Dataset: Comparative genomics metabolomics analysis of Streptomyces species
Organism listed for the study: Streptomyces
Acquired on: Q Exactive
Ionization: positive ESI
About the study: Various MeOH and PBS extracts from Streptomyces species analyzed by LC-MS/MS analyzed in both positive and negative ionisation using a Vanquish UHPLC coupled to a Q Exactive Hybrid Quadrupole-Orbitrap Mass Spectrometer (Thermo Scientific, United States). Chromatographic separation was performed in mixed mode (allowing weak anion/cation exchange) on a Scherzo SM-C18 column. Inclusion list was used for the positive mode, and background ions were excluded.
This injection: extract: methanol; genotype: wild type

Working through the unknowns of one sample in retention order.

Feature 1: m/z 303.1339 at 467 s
303.135 71 precursor
285.123 78 C16H17N2O3+ (loss of H2O)
285.095 7
207.092 14 C14H11N2+ (loss of C2H8O4)
195.092 100 C13H11N2+
182.027 7
144.102 10 C7H14NO2+
86.097 15 C5H12N+
84.081 7 C5H10N+
72.081 11 C4H10N+
-> [M+H]+ of C16H18N2O4; best candidate, uncertain: Aspergillspin B, OCC(O)C(O)CC(O)c1nccc2c1[nH]c1ccccc12. Confidence 0.63.
Ranked candidates for C16H18N2O4 [M+H]+: Aspergillspin B, OCC(O)C(O)CC(O)c1nccc2c1[nH]c1ccccc12 63%; not listed 37%

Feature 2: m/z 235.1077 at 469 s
235.108 23 precursor
207.113 27 C11H15N2O2+ (loss of CO)
175.087 6 C10H11N2O+ (loss of C2H4O2)
162.091 17 C10H12NO+ (loss of C2H3NO2)
158.060 18 C10H8NO+ (loss of C2H7NO2)
144.081 9 C10H10N+ (loss of C2H5NO3)
136.076 6 C8H10NO+ (loss of C4H5NO2)
120.081 100 C8H10N+
91.055 14 C7H7+
87.056 9 C3H7N2O+
-> [M+H]+ of C12H14N2O3; a weak lead is CYCLO(-PHE-SER), O=C1NC(Cc2ccccc2)C(=O)NC1CO or something close to it. Confidence 0.60.
Ranked candidates: CYCLO(-PHE-SER), O=C1NC(Cc2ccccc2)C(=O)NC1CO as [M+H]+ 60%; Ser-phe, NC(CO)C(=O)NC(Cc1ccccc1)C(=O)O as [M+H-H2O]+ 6%; not listed 34%

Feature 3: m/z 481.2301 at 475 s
481.235 40 precursor
368.146 44 C16H22N3O7+
187.072 34 C7H11N2O4+
183.113 28 C9H15N2O2+
182.082 37 C9H12NO3+
159.076 21 C6H11N2O3+
136.076 63 C8H10NO+
127.051 20 C5H7N2O2+
86.097 100 C5H12N+
72.082 42 C4H10N+
-> Likely formula C22H32N4O8 ([M+H]+, ion C22H33N4O8+). This scan alone may not settle the call. Confidence 0.78.

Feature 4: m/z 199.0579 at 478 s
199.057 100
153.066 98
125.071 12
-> Low-mass fragments fit 153.066 C7H9N2O2+, 125.071 C6H9N2O+. Formula: undetermined. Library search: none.

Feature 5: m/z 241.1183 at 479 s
211.097 49
209.092 10 C10H13N2O3+ (loss of CH4O)
183.102 17 C10H15O3+ (loss of CH2N2O)
181.097 10 C9H13N2O2+ (loss of C2H4O2)
130.086 10 C6H12NO2+
86.097 17 C5H12N+
84.045 22 C4H6NO+
72.081 12 C4H10N+
71.069 16
70.066 100 C4H8N+
-> Likely formula C11H16N2O4 ([M+H]+, ion C11H17N2O4+). Confidence 0.81.

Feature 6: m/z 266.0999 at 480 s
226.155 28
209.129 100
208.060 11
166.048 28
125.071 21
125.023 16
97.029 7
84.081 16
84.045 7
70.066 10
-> Low-mass fragments fit 125.071 C6H9N2O+, 125.023 C6H5O3+, 97.029 C5H5O2+, 84.081 C5H10N+, 84.045 C4H6NO+, 70.066 C4H8N+. Formula: undetermined. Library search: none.

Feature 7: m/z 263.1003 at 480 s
263.100 100 precursor
246.096 2
235.109 2
130.065 2 C9H8N+
125.060 2 C7H9O2+
122.073 2
120.081 34 C8H10N+
116.071 29 C5H10NO2+
86.097 2 C5H12N+
70.066 9 C4H8N+
-> Ion formula probably C11H16N2NaO4+. This ion alone may not settle the call. Confidence 0.90.

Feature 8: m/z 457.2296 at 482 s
426.107 37
318.086 100
300.075 44
230.123 19
229.118 19 C10H17N2O4+
120.081 23 C8H10N+
86.097 59 C5H12N+
84.045 20 C4H6NO+
72.082 38 C4H10N+
70.066 34 C4H8N+
-> Ion formula probably C20H33N4O8+. This ion alone may not settle the call. Confidence 0.84.

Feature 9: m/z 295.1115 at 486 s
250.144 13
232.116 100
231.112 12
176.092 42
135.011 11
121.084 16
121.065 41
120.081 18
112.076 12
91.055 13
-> Low-mass fragments fit 121.065 C8H9O+, 120.081 C8H10N+, 112.076 C6H10NO+, 91.055 C7H7+. Formula: undetermined. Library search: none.

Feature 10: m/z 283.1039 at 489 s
283.107 48 precursor
219.105 81
211.087 9
195.077 55 C9H11N2O3+ (loss of C2H4N2O2)
187.079 46
125.071 37 C6H9N2O+
123.081 100 C8H11O+
95.086 66 C7H11+
81.070 39 C6H9+
79.055 9 C6H7+
-> Ion formula probably C11H15N4O5+. This scan alone may not settle the call. Confidence 0.76.

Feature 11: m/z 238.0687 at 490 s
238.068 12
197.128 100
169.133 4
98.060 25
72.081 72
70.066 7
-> Ion formula probably C9H13NNaO5+. This ion alone may not settle the call.

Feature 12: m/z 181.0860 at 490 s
165.055 14 C9H9O3+ (loss of CH4)
141.055 100 C7H9O3+ (loss of C3H4)
137.060 29 C8H9O2+ (loss of C2H4O)
133.029 71 C8H5O2+ (loss of C2H8O)
125.060 14 C7H9O2+ (loss of C3H4O)
125.024 18 C6H5O3+ (loss of C4H8)
123.081 7 C8H11O+ (loss of C2H2O2)
123.044 10 C7H7O2+ (loss of C3H6O)
111.044 20 C6H7O2+ (loss of C4H6O)
85.029 11 C4H5O2+ (loss of C6H8O)
-> Likely formula C10H12O3 ([M+H]+, ion C10H13O3+). Confidence 0.76.
Ranked candidates for C10H12O3 [M+H]+: Coniferyl alcohol, COc1cc(C=CCO)ccc1O 11%; not listed 89%

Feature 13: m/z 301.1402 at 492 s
255.171 49
255.134 57 C12H19N2O4+ (loss of CH2O2)
242.139 66 C12H20NO4+ (loss of CHNO2)
195.113 41 C10H15N2O2+
189.087 40 C7H13N2O4+
153.102 38 C8H13N2O+
130.086 57 C6H12NO2+
86.097 100 C5H12N+
85.065 38 C5H9O+
70.066 88 C4H8N+
-> Likely formula C13H20N2O6 ([M+H]+, ion C13H21N2O6+). This scan alone may not settle the call. Confidence 0.74.

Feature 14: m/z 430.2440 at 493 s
259.202 28
218.129 27
217.126 28
216.123 36 C10H18NO4+
159.065 21 C7H11O4+
146.118 26 C7H16NO2+
142.123 43 C8H16NO+
133.086 32 C6H13O3+
89.060 49 C4H9O2+
86.097 100 C5H12N+
-> Ion formula probably C21H36NO8+. This scan alone may not settle the call. Confidence 0.81.

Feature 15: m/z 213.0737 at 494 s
197.042 6 C7H10NaO5+ (loss of CH4)
169.097 11
115.039 100 C5H7O3+ (loss of C3H7NaO2)
113.060 32 C6H9O2+
101.060 32 C5H9O2+
100.076 6
98.024 10
87.045 40 C4H7O2+
73.065 27 C4H9O+
72.081 18
-> Ion formula probably C8H14NaO5+. The call may need more than this one scan. Confidence 0.57.

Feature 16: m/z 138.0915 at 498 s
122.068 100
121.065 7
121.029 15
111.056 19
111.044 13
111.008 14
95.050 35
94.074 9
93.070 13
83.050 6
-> Composition C8H12NO+; not identified further. Much of the strong signal is not assigned to this ion.

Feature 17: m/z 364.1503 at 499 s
346.168 8
196.097 34 C10H14NO3+
182.081 8 C9H12NO3+
179.070 25 C10H11O3+
169.061 9 C7H9N2O3+
137.060 16 C8H9O2+
136.076 100 C8H10NO+
119.049 10 C8H7O+
91.055 7 C7H7+
84.045 15 C4H6NO+
-> Likely formula C17H21N3O6 ([M+H]+, ion C17H22N3O6+). Confidence 0.83.

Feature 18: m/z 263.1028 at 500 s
245.092 100 C13H13N2O3+ (loss of H2O)
203.082 67 C11H11N2O2+ (loss of C2H4O2)
175.087 61 C10H11N2O+ (loss of C3H4O3)
158.060 9 C10H8NO+
157.076 17 C10H9N2+
136.076 28 C8H10NO+
130.065 38 C9H8N+
120.081 11 C8H10N+
107.050 11 C7H7O+
91.055 90 C7H7+
-> [M+H]+ of C13H14N2O4; a weak lead is O=C(O)CC1NC(=O)C(Cc2ccccc2)NC1=O or something close to it. Confidence 0.64.
Ranked candidates for C13H14N2O4 [M+H]+: O=C(O)CC1NC(=O)C(Cc2ccccc2)NC1=O 64%; not listed 36%

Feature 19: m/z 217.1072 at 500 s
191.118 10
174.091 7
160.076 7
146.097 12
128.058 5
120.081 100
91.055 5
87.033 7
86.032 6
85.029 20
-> Low-mass fragments fit 146.097 C10H12N+, 120.081 C8H10N+, 85.029 C4H5O2+. Formula: undetermined. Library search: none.

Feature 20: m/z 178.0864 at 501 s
178.086 8 precursor
160.076 43 C10H10NO+ (loss of H2O)
136.076 100 C8H10NO+ (loss of C2H2O)
136.043 7
132.081 19 C9H10N+ (loss of CH2O2)
132.045 10 C8H6NO+ (loss of C2H6O)
119.049 21 C8H7O+ (loss of C2H5NO)
119.016 5
91.055 22 C7H7+ (loss of C3H5NO2)
76.022 8
-> Composition C10H12NO2+; not identified further. This scan alone may not settle the call. Confidence 0.97.

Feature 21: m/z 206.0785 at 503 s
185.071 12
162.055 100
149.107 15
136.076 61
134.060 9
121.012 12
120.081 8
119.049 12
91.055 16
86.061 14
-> Low-mass fragments fit 136.076 C8H10NO+, 120.081 C8H10N+, 91.055 C7H7+, 86.061 C4H8NO+. Formula: undetermined. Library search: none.

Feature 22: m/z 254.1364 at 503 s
254.136 100 precursor
208.097 13
182.079 20 C7H13NNaO3+ (loss of C4H8O)
165.055 3
136.076 34 C8H10NO+
119.049 4 C8H7O+
91.055 3 C7H7+
86.097 4 C5H12N+
84.045 2 C4H6NO+
81.034 2 C5H5O+
-> Likely formula C11H21NO4 ([M+Na]+, ion C11H21NNaO4+). Confidence 0.84.

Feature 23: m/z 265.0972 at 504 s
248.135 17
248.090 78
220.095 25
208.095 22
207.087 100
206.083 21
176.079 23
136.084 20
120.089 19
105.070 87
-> Composition C16H13N2O2+; not identified further. This scan alone may not settle the call. Much of the strong signal is not assigned to this ion.

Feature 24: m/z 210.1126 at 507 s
183.149 26
152.079 66
151.076 19 C9H11O2+ (loss of C2H5NO)
141.102 47
138.128 18 C9H16N+ (loss of C2O3)
113.108 23
98.061 18 C5H8NO+
86.097 69 C5H12N+
85.040 22
70.066 100 C4H8N+
-> Ion formula probably C11H16NO3+. Confidence 0.86.

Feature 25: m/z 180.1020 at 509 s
165.055 21
140.079 100
139.076 27 C8H11O2+ (loss of C2H3N)
136.076 86 C8H10NO+ (loss of C2H4O)
123.071 23
123.044 30 C7H7O2+ (loss of C3H7N)
119.049 21 C8H7O+ (loss of C2H7NO)
111.045 19 C6H7O2+ (loss of C4H7N)
95.086 26 C7H11+ (loss of C3H3NO2)
81.071 26 C6H9+ (loss of C4H5NO2)
-> Likely formula C10H13NO2 ([M+H]+, ion C10H14NO2+). Confidence 0.84.

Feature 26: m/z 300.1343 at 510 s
283.127 100
255.133 36
176.090 23
158.080 37
157.076 20 C10H9N2+
116.071 35 C5H10NO2+
87.100 20
86.097 46 C5H12N+
84.045 22 C4H6NO+
70.066 52 C4H8N+
-> Ion formula probably C16H18N3O3+. The call may need more than this one scan. Confidence 0.59.
Ranked candidates for C16H17N3O3 [M+H]+: O=C1C2CC3(O)c4ccccc4NC3N2C(=O)C2CCCN12 24%; not listed 76%

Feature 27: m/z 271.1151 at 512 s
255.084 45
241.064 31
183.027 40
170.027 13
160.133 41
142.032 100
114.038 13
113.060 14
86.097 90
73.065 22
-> Low-mass fragments fit 113.060 C6H9O2+, 73.065 C4H9O+. Formula: undetermined. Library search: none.

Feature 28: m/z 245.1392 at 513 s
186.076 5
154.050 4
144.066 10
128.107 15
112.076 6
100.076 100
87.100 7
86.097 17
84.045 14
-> Low-mass fragments fit 128.107 C7H14NO+, 112.076 C6H10NO+, 100.076 C5H10NO+, 86.097 C5H12N+, 84.045 C4H6NO+. Formula: undetermined. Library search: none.

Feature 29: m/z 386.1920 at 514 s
197.129 23 C10H17N2O2+
183.113 24 C9H15N2O2+
176.092 55 C7H14NO4+
162.076 28 C6H12NO4+
144.066 61 C6H10NO3+
129.066 19 C5H9N2O2+
116.071 48 C5H10NO2+
86.097 39 C5H12N+
84.045 100 C4H6NO+
72.081 21 C4H10N+
-> Ion formula probably C17H28N3O7+. Confidence 0.79.

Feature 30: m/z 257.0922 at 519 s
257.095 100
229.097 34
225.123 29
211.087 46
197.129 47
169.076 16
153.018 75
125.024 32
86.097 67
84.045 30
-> Mass differences fit CO to 229.097, CH2O2 to 211.087. Low-mass fragments fit 125.024 C6H5O3+, 86.097 C5H12N+, 84.045 C4H6NO+. Formula: undetermined. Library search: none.

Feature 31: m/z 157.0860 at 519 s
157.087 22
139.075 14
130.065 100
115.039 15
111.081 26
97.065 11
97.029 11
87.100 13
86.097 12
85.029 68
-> Mass differences fit H2O to 139.075, C3H6 to 115.039, CH2O2 to 111.081, C2H4O2 to 97.065. Low-mass fragments fit 115.039 C5H7O3+, 111.081 C7H11O+, 97.065 C6H9O+, 97.029 C5H5O2+, 85.029 C4H5O2+. Formula: undetermined. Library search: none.

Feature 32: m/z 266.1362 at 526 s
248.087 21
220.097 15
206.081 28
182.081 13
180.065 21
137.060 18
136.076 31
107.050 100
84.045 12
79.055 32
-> Low-mass fragments fit 84.045 C4H6NO+, 79.055 C6H7+. Formula: undetermined. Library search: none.

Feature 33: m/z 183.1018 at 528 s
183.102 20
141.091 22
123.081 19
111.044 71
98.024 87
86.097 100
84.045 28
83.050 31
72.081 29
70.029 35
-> Mass differences fit C2H2O to 141.091, C2H4O2 to 123.081. Low-mass fragments fit 141.091 C8H13O2+, 123.081 C8H11O+, 111.044 C6H7O2+, 83.050 C5H7O+, 72.081 C4H10N+. Formula: undetermined. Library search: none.

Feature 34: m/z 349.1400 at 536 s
247.105 16
206.081 11 C11H12NO3+
150.019 12 C7H4NO3+
147.044 11 C9H7O2+
140.071 14 C7H10NO2+
136.076 58 C8H10NO+
120.081 45 C8H10N+
116.071 100 C5H10NO2+
91.055 9 C7H7+
70.066 58 C4H8N+
-> Likely formula C17H20N2O6 ([M+H]+, ion C17H21N2O6+). Confidence 0.83.
